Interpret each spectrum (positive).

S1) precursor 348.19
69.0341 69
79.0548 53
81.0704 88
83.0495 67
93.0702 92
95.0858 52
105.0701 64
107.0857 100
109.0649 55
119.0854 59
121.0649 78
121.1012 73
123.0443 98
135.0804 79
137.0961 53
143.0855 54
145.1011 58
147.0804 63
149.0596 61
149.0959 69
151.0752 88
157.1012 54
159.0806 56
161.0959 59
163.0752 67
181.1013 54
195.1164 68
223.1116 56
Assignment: Tentative composition C20H27O5+. The selected precursor is its M+1 isotope peak. Confidence 0.82. Elutes at 206 s.

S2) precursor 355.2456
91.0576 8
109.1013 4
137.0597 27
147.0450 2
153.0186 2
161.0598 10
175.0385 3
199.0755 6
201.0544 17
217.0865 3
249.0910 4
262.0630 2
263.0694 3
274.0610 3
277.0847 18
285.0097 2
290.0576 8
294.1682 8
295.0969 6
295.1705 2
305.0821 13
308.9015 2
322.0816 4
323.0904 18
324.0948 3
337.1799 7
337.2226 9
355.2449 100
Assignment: Small ions: 109.1013 C8H13+. Elutes at 207 s.

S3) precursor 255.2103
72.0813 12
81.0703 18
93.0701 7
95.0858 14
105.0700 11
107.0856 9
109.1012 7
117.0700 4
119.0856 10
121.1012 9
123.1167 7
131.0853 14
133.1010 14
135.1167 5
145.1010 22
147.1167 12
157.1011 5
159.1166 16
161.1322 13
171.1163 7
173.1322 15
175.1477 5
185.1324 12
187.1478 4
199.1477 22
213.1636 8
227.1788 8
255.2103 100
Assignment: Small ions: 173.1322 C13H17+, 161.1322 C12H17+, 159.1166 C12H15+, 157.1011 C12H13+, 147.1167 C11H15+, 145.1010 C11H13+, 135.1167 C10H15+, 133.1010 C10H13+, 131.0853 C10H11+, 123.1167 C9H15+, 119.0856 C9H11+, 117.0700 C9H9+, 109.1012 C8H13+, 107.0856 C8H11+, 105.0700 C8H9+, 95.0858 C7H11+, 93.0701 C7H9+, 81.0703 C6H9+. Elutes at 211 s.

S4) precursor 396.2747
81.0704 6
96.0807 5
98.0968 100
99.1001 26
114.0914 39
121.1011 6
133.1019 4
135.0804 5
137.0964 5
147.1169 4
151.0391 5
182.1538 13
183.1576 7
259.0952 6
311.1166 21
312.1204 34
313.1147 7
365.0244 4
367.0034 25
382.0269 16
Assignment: Small ions: 137.0964 C9H13O+, 114.0914 C6H12NO+, 98.0968 C6H12N+, 96.0807 C6H10N+, 81.0704 C6H9+. Elutes at 213 s.

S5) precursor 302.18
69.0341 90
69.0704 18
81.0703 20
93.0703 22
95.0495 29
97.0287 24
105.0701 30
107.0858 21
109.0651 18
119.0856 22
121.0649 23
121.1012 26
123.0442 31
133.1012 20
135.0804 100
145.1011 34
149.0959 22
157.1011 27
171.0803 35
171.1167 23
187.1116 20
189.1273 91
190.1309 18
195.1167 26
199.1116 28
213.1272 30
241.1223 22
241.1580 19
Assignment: Small ions: 109.0651 C7H9O+, 107.0858 C8H11+, 97.0287 C5H5O2+, 95.0495 C6H7O+, 93.0703 C7H9+, 81.0703 C6H9+, 69.0704 C5H9+, 69.0341 C4H5O+. Elutes at 214 s.

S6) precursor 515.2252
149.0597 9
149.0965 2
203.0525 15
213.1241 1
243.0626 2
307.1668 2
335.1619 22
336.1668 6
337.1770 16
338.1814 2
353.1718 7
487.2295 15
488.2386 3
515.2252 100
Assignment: Small ions: 149.0965 C10H13O+. Elutes at 214 s.

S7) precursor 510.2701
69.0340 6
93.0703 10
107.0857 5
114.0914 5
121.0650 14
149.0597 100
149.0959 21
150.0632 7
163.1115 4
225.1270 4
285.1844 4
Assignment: Small ions: 121.0650 C8H9O+, 93.0703 C7H9+, 69.0340 C4H5O+. Elutes at 215 s.

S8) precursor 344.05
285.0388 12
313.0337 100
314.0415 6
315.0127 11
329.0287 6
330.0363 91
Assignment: Not annotated. Elutes at 215 s.

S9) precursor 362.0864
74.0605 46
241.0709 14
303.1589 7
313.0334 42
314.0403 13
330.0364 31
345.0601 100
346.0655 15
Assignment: Small ions: 74.0605 C3H8NO+. Elutes at 216 s.

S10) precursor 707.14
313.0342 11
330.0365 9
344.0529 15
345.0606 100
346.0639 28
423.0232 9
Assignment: No annotation. Elutes at 216 s.

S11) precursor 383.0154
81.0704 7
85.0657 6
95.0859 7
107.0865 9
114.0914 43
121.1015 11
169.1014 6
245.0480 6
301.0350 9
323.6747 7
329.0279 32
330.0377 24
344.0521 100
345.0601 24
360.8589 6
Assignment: Small ions: 169.1014 C13H13+, 114.0914 C6H12NO+, 95.0859 C7H11+, 81.0704 C6H9+. Elutes at 217 s.

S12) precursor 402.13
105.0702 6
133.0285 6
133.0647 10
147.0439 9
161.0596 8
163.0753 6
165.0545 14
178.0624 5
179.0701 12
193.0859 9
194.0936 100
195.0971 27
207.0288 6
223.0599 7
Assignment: Small ions: 105.0702 C8H9+. Elutes at 217 s.

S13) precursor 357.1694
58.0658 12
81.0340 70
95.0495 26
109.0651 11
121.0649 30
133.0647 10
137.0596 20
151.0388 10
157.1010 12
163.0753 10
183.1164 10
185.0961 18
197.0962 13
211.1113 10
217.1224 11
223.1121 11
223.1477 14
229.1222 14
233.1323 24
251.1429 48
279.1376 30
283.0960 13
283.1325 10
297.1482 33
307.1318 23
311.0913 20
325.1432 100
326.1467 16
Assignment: Small ions: 157.1010 C12H13+, 121.0649 C8H9O+, 109.0651 C7H9O+, 95.0495 C6H7O+, 81.0340 C5H5O+, 58.0658 C3H8N+. Elutes at 219 s.

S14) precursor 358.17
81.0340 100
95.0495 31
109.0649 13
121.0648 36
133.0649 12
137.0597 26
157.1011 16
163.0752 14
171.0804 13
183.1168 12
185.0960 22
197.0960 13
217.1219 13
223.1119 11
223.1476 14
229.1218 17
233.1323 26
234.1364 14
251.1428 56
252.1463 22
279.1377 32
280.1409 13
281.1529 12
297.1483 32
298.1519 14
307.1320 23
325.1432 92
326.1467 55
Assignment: Reads as calcium adduct ion (CaC16H31N2O2Cl+). Confidence 0.50. Elutes at 219 s.

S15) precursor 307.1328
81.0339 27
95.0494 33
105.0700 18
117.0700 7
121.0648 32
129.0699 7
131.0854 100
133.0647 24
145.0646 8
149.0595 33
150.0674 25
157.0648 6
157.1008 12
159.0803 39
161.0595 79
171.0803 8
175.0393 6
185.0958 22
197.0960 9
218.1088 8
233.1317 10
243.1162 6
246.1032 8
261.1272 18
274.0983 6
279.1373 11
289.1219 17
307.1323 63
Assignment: Small ions: 157.1008 C12H13+, 131.0854 C10H11+, 129.0699 C10H9+, 121.0648 C8H9O+, 117.0700 C9H9+, 105.0700 C8H9+, 95.0494 C6H7O+, 81.0339 C5H5O+. Elutes at 220 s.

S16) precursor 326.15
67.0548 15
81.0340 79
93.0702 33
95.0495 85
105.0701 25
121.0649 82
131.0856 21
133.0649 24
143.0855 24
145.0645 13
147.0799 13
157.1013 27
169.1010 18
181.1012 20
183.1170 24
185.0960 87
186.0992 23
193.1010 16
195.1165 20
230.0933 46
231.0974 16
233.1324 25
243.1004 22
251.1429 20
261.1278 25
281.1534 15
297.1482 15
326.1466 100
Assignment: Small ions: 169.1010 C13H13+, 157.1013 C12H13+, 143.0855 C11H11+, 131.0856 C10H11+, 121.0649 C8H9O+, 105.0701 C8H9+, 95.0495 C6H7O+, 93.0702 C7H9+, 81.0340 C5H5O+, 67.0548 C5H7+. Elutes at 220 s.

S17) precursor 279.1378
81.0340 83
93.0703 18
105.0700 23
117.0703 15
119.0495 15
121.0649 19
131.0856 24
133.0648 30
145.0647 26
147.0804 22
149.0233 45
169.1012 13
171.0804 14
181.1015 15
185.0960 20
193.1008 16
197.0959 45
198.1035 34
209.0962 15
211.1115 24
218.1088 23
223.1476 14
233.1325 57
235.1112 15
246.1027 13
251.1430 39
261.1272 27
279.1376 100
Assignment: Small ions: 169.1012 C13H13+, 131.0856 C10H11+, 121.0649 C8H9O+, 117.0703 C9H9+, 105.0700 C8H9+, 93.0703 C7H9+, 81.0340 C5H5O+. Elutes at 220 s.

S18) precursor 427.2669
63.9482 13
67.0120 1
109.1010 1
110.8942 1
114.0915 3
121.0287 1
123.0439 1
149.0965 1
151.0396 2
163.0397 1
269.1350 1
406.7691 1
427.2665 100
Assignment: Small ions: 149.0965 C10H13O+, 114.0915 C6H12NO+, 109.1010 C8H13+. Elutes at 222 s.

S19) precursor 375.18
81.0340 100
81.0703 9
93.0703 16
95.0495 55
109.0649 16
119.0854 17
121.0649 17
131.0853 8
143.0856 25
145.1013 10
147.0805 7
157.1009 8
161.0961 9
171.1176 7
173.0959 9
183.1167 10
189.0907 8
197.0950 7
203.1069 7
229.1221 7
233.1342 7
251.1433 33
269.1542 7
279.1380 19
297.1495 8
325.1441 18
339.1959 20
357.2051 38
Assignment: Small ions: 171.1176 C13H15+, 157.1009 C12H13+, 145.1013 C11H13+, 143.0856 C11H11+, 131.0853 C10H11+, 121.0649 C8H9O+, 119.0854 C9H11+, 109.0649 C7H9O+, 95.0495 C6H7O+, 93.0703 C7H9+, 81.0703 C6H9+, 81.0340 C5H5O+. Elutes at 223 s.

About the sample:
Organism: Euphorbiaceae
MS platform: Q-Exactive Plus
Preparation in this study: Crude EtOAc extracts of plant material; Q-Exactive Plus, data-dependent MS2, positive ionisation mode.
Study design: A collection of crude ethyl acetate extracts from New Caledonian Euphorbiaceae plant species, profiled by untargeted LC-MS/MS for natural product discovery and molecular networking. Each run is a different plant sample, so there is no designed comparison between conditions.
Material: plant crude extract
Extract: ethyl acetate
Method: Q-Exactive Plus, ddMS2, positive mode
Setting: New Caledonia
Project: New Caledonian Euphorbiaceae part1
